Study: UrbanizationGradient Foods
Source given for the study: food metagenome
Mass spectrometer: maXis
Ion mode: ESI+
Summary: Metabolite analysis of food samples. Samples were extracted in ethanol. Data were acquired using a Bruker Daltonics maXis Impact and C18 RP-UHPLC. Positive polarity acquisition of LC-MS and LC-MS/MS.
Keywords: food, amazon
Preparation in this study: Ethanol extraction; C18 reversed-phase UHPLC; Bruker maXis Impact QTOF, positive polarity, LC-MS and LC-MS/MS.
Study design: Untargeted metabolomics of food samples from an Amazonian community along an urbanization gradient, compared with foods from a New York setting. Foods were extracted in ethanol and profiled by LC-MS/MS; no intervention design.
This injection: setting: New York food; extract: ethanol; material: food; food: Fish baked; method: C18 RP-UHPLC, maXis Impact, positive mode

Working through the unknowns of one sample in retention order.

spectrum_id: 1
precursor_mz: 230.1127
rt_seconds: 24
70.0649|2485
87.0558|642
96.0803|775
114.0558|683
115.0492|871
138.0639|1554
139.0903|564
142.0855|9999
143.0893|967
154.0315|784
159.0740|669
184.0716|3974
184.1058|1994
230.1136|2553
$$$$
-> Losses from the precursor: CH2O2 to 184.1058, C2H6O to 184.0716. By mass alone: 115.0492 C4H7N2O2+, 96.0803 C6H10N+, 87.0558 C3H7N2O+, 70.0649 C4H8N+. Possible markers: 70.0649 (proline immonium).

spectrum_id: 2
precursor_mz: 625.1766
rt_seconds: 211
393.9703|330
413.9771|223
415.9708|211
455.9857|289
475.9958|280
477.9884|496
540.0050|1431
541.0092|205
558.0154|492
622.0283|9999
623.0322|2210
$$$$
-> Ion formula C28H33O16+; adduct and structure open. Some main peaks are unassigned, so the spectrum may be mixed.

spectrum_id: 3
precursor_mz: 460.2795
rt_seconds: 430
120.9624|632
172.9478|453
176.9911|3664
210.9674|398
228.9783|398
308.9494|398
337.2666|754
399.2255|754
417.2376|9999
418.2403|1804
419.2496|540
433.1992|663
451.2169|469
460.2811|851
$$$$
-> A weak lead: LPE O-16:1, C21H44NO6P, [M+Na]+. Confidence 0.53.
Peak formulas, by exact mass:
176.9911 = C3H7NaO5P+
399.2255 = C19H37NaO5P+ loss of C2H7NO
417.2376 = C19H39NaO6P+ loss of C2H5N
460.2811 = precursor

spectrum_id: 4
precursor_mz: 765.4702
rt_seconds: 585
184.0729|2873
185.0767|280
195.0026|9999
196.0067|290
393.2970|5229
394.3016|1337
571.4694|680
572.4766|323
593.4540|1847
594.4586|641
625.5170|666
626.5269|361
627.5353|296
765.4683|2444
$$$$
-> Best ion formula, uncertain: C40H71NaO10P+.
Peak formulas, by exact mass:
184.0729 = C9H12O4+•
195.0026 = C3H9NaO6P+
393.2970 = C22H42NaO4+
625.5170 = C39H70NaO4+
765.4683 = precursor

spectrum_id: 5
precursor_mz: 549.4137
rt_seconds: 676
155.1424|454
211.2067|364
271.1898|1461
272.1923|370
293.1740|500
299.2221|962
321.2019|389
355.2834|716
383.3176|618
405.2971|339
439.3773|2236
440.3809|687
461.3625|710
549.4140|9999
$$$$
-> Best ion formula, uncertain: C31H58NaO6+.
Peak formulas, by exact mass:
155.1424 = C10H19O+
271.1898 = C15H27O4+
293.1740 = C17H25O4+
299.2221 = C17H31O4+
321.2019 = C17H30NaO4+
405.2971 = C23H42NaO4+
461.3625 = C29H49O4+ loss of C2H9NaO2
549.4140 = precursor

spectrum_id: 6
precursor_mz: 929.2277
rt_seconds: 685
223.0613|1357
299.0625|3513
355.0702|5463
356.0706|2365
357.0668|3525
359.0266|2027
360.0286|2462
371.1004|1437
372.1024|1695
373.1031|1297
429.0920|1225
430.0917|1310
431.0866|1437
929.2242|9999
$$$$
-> Reads as siloxane background ion. Confidence 0.95.
